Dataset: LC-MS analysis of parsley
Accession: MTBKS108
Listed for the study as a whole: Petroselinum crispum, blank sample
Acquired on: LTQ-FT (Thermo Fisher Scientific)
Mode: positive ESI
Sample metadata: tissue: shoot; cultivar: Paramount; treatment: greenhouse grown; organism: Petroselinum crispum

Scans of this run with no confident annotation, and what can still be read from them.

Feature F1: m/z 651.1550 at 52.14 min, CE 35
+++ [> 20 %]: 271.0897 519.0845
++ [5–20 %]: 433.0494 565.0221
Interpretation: Ion formula C29H31O17+; adduct and structure open. This scan alone may not settle the call. Some main peaks are unassigned, so the spectrum may be mixed.

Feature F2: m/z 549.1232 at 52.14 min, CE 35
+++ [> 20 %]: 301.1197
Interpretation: Ion formula C25H25O14+; adduct and structure open. This scan alone may not settle the call.

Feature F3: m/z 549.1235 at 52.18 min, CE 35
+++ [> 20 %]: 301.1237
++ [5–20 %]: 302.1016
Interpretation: [M+H]+ of C25H24O14; probably Chrysoeriol 7-O-(6''-malonyl-glucoside), COc1cc(-c2cc(=O)c3c(O)cc(OC4OC(COC(=O)CC(=O)O)C(O)C(O)C4O)cc3o2)ccc1O or a near isomer. This scan alone may not settle the call. Confidence 0.79.
Peak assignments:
- 301.1237 C21H17O2+
Possible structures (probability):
- 0.12 Chrysoeriol 7-O-(6''-malonyl-glucoside), COc1cc(-c2cc(=O)c3c(O)cc(OC4OC(COC(=O)CC(=O)O)C(O)C(O)C4O)cc3o2)ccc1O as [M+H]+
- 0.04 Peonidin 3-(6''-malonyl-glucoside), COc1cc(-c2[o+]c3cc(O)cc(O)c3cc2OC2OC(COC(=O)CC(=O)O)C(O)C(O)C2O)ccc1O as [M]+
- 0.03 Luteolin 4'-methyl ether 7-(6''-malonylglucoside), COc1ccc(-c2cc(=O)c3c(O)cc(OC4OC(COC(=O)CC(=O)O)C(O)C(O)C4O)cc3o2)cc1O as [M+H]+
- 0.81 something else

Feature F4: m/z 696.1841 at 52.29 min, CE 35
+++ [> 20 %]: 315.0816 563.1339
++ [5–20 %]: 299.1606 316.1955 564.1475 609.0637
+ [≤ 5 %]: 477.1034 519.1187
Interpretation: Ion formula C31H35O18+; adduct and structure open. The selected precursor is its M+1 isotope peak. Confidence 0.93.

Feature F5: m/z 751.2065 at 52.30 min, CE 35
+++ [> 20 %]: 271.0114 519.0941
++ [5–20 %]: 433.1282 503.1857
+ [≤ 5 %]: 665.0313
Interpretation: Candidate ion formulas, none certain: C28H40N4O18P+ (90% of fragment height).

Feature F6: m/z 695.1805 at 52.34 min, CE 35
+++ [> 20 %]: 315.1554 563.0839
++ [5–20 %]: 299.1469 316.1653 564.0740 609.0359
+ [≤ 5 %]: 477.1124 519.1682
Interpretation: Ion formula C31H35O18+; adduct and structure open. This scan alone may not settle the call. Some main peaks are unassigned, so the spectrum may be mixed.

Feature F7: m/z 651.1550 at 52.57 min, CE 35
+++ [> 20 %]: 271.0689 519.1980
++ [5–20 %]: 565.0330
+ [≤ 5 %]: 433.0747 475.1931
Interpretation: Ion formula C29H31O17+; adduct and structure open. This scan alone may not settle the call. Some main peaks are unassigned, so the spectrum may be mixed.

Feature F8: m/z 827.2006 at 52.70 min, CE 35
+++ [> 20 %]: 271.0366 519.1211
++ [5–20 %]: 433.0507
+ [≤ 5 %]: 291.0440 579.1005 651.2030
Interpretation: C39H39O20+; most likely C39H38O20 as [M+H]+. No structure assigned. This scan alone may not settle the call. Confidence 0.79.
Peak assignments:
- 579.1005 C25H23O16+
- 519.1211 C17H27O18+

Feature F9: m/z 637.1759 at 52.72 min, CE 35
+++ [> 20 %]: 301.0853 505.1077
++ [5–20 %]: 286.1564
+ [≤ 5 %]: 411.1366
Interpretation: Ion formula C29H33O16+; adduct and structure open. This scan alone may not settle the call. Confidence 0.95.
Peak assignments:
- 301.0853 C20H13O3+

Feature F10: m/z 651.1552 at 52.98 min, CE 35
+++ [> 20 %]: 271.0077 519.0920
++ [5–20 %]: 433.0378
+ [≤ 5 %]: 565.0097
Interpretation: Ion formula C29H31O17+; adduct and structure open. This scan alone may not settle the call. Confidence 0.98.
Peak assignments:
- 519.0920 C27H19O11+
- 271.0077 C10H7O9+

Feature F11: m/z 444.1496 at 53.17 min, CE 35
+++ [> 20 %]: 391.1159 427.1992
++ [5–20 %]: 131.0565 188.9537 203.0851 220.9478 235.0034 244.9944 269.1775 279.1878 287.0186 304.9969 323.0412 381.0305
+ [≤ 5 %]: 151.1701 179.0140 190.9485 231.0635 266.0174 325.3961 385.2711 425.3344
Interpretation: Ion formula C19H26NO11+; adduct and structure open. This scan alone may not settle the call. Some main peaks are unassigned, so the spectrum may be mixed.

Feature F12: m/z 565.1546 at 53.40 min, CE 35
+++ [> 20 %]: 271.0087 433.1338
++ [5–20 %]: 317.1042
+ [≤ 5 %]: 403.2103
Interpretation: Ion formula C26H29O14+; adduct and structure open. This scan alone may not settle the call. Confidence 0.96.
Peak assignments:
- 433.1338 C18H25O12+
- 271.0087 C10H7O9+
Possible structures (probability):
- 0.30 Apiin, O=c1cc(-c2ccc(O)cc2)oc2cc(OC3OC(CO)C(O)C(O)C3OC3OCC(O)(CO)C3O)cc(O)c12 as [M+H]+
- 0.04 Pelargonidin 3-lathyroside, OCC1OC(Oc2cc3c(O)cc(O)cc3[o+]c2-c2ccc(O)cc2)C(OC2OCC(O)C(O)C2O)C(O)C1O as [M]+
- 0.66 something else

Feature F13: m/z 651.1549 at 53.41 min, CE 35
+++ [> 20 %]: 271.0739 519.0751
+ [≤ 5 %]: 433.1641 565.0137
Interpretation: Ion formula C29H31O17+; adduct and structure open. This scan alone may not settle the call.

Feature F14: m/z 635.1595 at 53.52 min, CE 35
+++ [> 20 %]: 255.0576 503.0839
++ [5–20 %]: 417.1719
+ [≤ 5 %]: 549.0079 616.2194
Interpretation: Ion formula C29H31O16+; adduct and structure open. This scan alone may not settle the call. Some main peaks are unassigned, so the spectrum may be mixed.

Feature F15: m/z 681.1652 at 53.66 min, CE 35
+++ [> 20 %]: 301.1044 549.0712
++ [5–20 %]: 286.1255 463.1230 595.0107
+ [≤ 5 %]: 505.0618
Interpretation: Ion formula C30H33O18+; adduct and structure open. This scan alone may not settle the call.

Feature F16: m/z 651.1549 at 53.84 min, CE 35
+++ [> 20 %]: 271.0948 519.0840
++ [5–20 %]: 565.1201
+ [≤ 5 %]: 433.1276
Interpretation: Ion formula C29H31O17+; adduct and structure open. This scan alone may not settle the call.

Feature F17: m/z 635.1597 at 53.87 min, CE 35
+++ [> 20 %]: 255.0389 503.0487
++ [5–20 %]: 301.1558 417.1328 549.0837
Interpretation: Ion formula C29H31O16+; adduct and structure open. This scan alone may not settle the call. Some main peaks are unassigned, so the spectrum may be mixed.

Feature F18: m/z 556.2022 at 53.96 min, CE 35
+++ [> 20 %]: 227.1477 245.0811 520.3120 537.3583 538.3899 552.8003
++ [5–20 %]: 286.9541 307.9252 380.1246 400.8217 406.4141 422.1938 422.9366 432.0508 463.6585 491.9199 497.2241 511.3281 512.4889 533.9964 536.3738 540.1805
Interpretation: Ion formula probably C25H34NO13+. Some main peaks are unassigned, so the spectrum may be mixed.

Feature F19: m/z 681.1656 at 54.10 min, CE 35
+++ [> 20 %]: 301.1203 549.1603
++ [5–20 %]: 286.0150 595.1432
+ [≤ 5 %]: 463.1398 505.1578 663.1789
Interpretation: Ion formula C30H33O18+; adduct and structure open. This scan alone may not settle the call.

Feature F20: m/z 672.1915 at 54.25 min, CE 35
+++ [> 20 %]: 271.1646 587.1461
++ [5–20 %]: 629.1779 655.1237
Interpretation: Ion formula probably C32H34NO15+. This ion alone may not settle the call. Some main peaks are unassigned, so the spectrum may be mixed.

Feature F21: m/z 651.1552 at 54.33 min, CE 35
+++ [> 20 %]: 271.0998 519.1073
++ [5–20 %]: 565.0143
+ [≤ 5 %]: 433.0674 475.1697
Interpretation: Ion formula C29H31O17+; adduct and structure open. This scan alone may not settle the call.

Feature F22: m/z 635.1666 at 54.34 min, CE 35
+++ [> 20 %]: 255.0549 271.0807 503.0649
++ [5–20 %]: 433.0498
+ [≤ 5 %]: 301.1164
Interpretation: Candidate ion formulas, none certain: C30H32N2NaO10S+ (88% of fragment height). The spectrum may be mixed.
